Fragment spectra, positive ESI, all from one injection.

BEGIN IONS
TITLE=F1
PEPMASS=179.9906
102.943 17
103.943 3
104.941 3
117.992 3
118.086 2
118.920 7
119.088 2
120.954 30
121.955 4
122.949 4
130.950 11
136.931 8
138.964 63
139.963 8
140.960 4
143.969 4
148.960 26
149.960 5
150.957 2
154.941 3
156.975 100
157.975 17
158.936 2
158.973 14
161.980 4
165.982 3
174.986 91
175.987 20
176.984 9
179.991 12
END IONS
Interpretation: Likely inorganic or metal-containing ion. (p = 0.80). Retention time: 0.2 min.

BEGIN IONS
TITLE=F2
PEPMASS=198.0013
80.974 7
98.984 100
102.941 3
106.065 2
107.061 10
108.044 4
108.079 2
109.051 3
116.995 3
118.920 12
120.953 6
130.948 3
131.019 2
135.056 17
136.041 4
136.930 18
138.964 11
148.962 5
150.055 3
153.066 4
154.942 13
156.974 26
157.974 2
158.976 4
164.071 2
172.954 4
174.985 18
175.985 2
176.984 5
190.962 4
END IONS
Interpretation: Likely inorganic or metal-containing ion. (p = 0.80). Retention time: 0.3 min.

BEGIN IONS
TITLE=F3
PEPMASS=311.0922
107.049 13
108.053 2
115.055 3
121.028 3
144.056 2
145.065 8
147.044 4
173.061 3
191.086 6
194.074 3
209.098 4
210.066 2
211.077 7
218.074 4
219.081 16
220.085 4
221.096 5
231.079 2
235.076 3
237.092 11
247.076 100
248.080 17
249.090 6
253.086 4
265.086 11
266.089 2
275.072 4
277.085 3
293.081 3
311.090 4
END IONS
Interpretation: Likely formula C18H14O5 ([M+H]+, ion C18H15O5+). (p = 0.88). Retention time: 3.5 min.
Peaks:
  311.090 precursor
  265.086 C17H13O3+ (loss of CH2O2)
  249.090 C17H13O2+ (loss of CH2O3)
  247.076 C17H11O2+ (loss of CH2O2 + H2O)
  237.092 C16H13O2+ (loss of C2H2O3)
  221.096 C16H13O+ (loss of C2H2O4)
  219.081 C16H11O+ (loss of C2H4O4)
  211.077 C14H11O2+ (loss of C4H4O3)
  191.086 C15H11+ (loss of C3H4O5)
  145.065 C10H9O+ (loss of C8H6O4)
  107.049 C7H7O+

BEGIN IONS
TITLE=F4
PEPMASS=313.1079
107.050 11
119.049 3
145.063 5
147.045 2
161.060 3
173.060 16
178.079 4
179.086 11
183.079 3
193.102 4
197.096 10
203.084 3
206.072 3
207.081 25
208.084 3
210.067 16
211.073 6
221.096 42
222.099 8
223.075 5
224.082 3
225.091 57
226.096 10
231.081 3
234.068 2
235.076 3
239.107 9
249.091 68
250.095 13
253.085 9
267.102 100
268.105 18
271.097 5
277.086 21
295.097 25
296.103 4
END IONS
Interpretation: Likely formula C18H16O5 ([M+H]+, ion C18H17O5+). (p = 0.90). Retention time: 3.7 min.
Peaks:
  295.097 C18H15O4+ (loss of H2O)
  277.086 C18H13O3+ (loss of 2 H2O)
  271.097 C16H15O4+ (loss of C2H2O)
  267.102 C17H15O3+ (loss of CH2O2)
  253.085 C16H13O3+ (loss of C2H4O2)
  249.091 C17H13O2+ (loss of CH2O2 + H2O)
  239.107 C16H15O2+ (loss of C2H2O3)
  225.091 C15H13O2+ (loss of C3H4O3)
  223.075 C15H11O2+ (loss of C3H6O3)
  221.096 C16H13O+ (loss of C2H4O4)
  207.081 C15H11O+ (loss of C3H6O4)
  197.096 C14H13O+ (loss of C4H4O4)
  193.102 C15H13+ (loss of C3H4O5)
  179.086 C14H11+ (loss of C4H6O5)
  173.060 C11H9O2+ (loss of C7H8O3)
  107.050 C7H7O+

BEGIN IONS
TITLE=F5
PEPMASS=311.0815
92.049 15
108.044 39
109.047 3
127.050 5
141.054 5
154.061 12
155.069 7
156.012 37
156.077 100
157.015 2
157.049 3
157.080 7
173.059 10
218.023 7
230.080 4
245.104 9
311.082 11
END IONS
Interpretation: [M+H]+ of C12H14N4O4S, probably Sulfadimethoxine, COc1cc(NS(=O)(=O)c2ccc(N)cc2)nc(OC)n1. Likely class: Benzene and substituted derivatives. (p = 0.79). Retention time: 3.9 min.
Chance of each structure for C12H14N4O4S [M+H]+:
  0.79 Sulfadimethoxine, COc1cc(NS(=O)(=O)c2ccc(N)cc2)nc(OC)n1
  0.09 sulphamoprine, COc1cc(OC)nc(NS(=O)(=O)c2ccc(N)cc2)n1
  0.05 Sulfadoxine, COc1ncnc(NS(=O)(=O)c2ccc(N)cc2)c1OC
  0.07 not listed
Peaks:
  311.082 precursor
  245.104 C12H13N4O2+ (loss of H2O2S)
  218.023 C6H8N3O4S+ (loss of C6H7N)
  156.077 C6H10N3O2+ (loss of C6H5NO2S)
  156.012 C6H6NO2S+ (loss of C6H9N3O2)
  154.061 C6H8N3O2+ (loss of C6H7NO2S)
  127.050 C5H7N2O2+ (loss of C7H8N2O2S)
  108.044 C6H6NO+
  92.049 C6H6N+

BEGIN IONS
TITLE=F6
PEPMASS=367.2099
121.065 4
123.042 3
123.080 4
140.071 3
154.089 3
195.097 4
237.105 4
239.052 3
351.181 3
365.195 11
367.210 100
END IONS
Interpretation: Ion formula probably C18H32NaO6+. A better scan would help confirm this. Retention time: 4.0 min.

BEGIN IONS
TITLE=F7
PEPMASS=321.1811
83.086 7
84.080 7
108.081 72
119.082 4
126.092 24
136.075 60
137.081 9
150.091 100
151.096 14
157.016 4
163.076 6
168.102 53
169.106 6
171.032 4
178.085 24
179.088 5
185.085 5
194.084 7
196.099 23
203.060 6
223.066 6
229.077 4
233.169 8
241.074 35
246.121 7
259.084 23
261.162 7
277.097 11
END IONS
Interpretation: Likely formula C17H24N2O4 ([M+H]+, ion C17H25N2O4+). (p = 0.86). Retention time: 4.0 min.
Peaks:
  178.085 C10H12NO2+ (loss of C7H13NO2)
  168.102 C9H14NO2+ (loss of C8H11NO2)
  163.076 C10H11O2+ (loss of C7H14N2O2)
  150.091 C9H12NO+ (loss of C8H13NO3)
  136.075 C8H10NO+ (loss of C9H15NO3)
  126.092 C7H12NO+ (loss of C10H13NO3)
  119.082 C4H11N2O2+
  108.081 C7H10N+
  84.080 C5H10N+
  83.086 C6H11+

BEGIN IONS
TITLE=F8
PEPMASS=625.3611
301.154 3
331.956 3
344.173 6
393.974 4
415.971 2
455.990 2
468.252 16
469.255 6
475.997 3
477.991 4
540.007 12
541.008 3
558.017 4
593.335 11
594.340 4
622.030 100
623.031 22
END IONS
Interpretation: Ion formula C34H49N4O7+; adduct and structure open. A better scan would help confirm this. Much of the strong signal is not assigned to this ion. Retention time: 4.2 min.

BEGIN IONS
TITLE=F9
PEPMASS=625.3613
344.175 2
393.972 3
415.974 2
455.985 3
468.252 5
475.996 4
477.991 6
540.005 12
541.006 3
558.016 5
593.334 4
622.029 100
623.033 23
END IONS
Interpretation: Ion formula C34H49N4O7+; adduct and structure open. A better scan would help confirm this. Much of the strong signal is not assigned to this ion. Retention time: 4.2 min.

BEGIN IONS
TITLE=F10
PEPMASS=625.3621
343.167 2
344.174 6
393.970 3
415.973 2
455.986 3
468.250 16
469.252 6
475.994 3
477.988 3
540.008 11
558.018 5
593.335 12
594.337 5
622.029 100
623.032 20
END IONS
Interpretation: Ion formula probably C34H49N4O7+. A better scan would help confirm this. Much of the strong signal is not assigned to this ion. Retention time: 4.3 min.

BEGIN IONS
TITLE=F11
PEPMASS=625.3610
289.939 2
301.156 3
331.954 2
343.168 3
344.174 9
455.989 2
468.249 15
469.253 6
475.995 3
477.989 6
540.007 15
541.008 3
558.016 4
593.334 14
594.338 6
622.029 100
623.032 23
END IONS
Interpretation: Ion formula probably C34H49N4O7+. A better scan would help confirm this. Much of the strong signal is not assigned to this ion. Retention time: 4.3 min.

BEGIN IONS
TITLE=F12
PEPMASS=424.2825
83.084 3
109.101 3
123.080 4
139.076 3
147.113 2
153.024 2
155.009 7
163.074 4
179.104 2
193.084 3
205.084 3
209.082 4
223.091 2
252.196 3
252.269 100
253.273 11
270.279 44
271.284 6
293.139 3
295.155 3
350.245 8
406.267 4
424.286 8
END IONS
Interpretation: Likely formula C20H42NO6P ([M+H]+, ion C20H43NO6P+). Likely class: Glycerophospholipids. (p = 0.87). Retention time: 6.2 min.
Peaks:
  424.286 precursor
  350.245 C17H37NO4P+ (loss of C3H6O2)
  270.279 C17H36NO+ (loss of C3H7O5P)
  252.269 C17H34N+ (loss of C3H9O6P)
  123.080 C8H11O+

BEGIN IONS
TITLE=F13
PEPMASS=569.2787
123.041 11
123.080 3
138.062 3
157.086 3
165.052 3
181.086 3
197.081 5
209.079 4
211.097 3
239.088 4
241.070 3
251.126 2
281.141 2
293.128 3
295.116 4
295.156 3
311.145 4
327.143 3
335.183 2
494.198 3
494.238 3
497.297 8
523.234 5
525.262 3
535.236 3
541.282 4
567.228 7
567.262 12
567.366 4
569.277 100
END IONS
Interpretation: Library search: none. No formula scored well. Mass differences fit CO to 541.282, C2H6O to 523.234. Retention time: 6.2 min.

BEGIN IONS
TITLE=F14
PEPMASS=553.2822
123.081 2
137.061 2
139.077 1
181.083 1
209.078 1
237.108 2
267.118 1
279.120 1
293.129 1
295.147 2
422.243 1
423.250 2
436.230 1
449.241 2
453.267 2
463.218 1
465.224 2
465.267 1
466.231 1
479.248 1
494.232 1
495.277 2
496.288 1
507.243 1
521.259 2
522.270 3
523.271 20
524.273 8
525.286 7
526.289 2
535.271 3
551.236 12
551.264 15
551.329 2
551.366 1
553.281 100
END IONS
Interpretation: Ion formula probably C30H42NaO8+. A better scan would help confirm this. (p = 0.70). Retention time: 6.8 min.
Peaks:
  553.281 precursor
  535.271 C30H40NaO7+ (loss of H2O)
  525.286 C29H42NaO7+ (loss of CO)
  523.271 C29H40NaO7+ (loss of CH2O)
  495.277 C30H39O6+ (loss of H3NaO2)
  465.267 C29H37O5+ (loss of CH5NaO3)
  453.267 C28H37O5+ (loss of C2H5NaO3)
  279.120 C13H20NaO5+
  267.118 C21H15+
  123.081 C8H11O+

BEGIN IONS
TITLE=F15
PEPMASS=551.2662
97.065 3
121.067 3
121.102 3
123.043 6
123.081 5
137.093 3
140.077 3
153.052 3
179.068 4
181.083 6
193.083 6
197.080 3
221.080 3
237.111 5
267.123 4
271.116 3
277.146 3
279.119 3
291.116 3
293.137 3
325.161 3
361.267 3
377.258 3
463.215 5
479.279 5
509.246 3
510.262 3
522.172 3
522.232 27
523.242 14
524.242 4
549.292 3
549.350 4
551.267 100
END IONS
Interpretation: Likely formula C33H34N4O4 ([M+H]+, ion C33H35N4O4+). Likely class: Tetrapyrroles and derivatives. A better scan would help confirm this. (p = 0.71). Retention time: 7.0 min.
Chance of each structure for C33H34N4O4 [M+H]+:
  0.12 CCCC1=C(C)c2cc3nc(cc4[nH]c(cc5[nH]c6c(c1n2)C(=O)OC(=O)c6c5C)C(CC)C4C)C(C(C)=O)=C3C
  0.03 CCC1=C(C)C2=NC1=CC1=NC3=C(C(=O)OC(=O)C3=C1C)C1=NC(=CC3=NC(=C2)C(CC)=C3C)C(C)C1CCCO (in silico)
  0.85 not listed
Peaks:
  551.267 precursor
  509.246 C32H33N2O4+ (loss of CH2N2)
  479.279 C31H35N4O+ (loss of C2O3)
  463.215 C29H27N4O2+ (loss of C4H8O2)
  325.161 C24H21O+
  291.116 C23H15+
  279.119 C22H15+
  267.123 C15H15N4O+
  221.080 C12H13O4+
  137.093 C4H13N2O3+
  123.081 C8H11O+
  121.102 C9H13+
  97.065 C6H9O+

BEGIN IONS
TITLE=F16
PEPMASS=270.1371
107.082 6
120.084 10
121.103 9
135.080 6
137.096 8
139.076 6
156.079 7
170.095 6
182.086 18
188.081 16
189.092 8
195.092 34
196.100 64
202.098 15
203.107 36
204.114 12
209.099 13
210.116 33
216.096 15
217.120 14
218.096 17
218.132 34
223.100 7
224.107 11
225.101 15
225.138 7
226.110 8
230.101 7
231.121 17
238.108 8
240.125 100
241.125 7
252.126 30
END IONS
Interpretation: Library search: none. Tentative formulas, best first: C13H21ClN3O+ 0.60. If right, neutral C13H20ClN3O, [M+H]+. Under C13H21ClN3O+: fragments: 252.126 C13H19ClN3+, 240.125 C12H19ClN3+, 226.110 C11H17ClN3+, 223.100 C12H16ClN2+, 204.114 C10H19ClNO+, 202.098 C10H17ClNO+, 137.096 C9H13O+, 135.080 C9H11O+. Mass differences fit H2O to 252.126, CH2O to 240.125. Retention time: 7.9 min.

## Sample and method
Source: Ceratotherium simum simum
Instrument: maXis
Preparation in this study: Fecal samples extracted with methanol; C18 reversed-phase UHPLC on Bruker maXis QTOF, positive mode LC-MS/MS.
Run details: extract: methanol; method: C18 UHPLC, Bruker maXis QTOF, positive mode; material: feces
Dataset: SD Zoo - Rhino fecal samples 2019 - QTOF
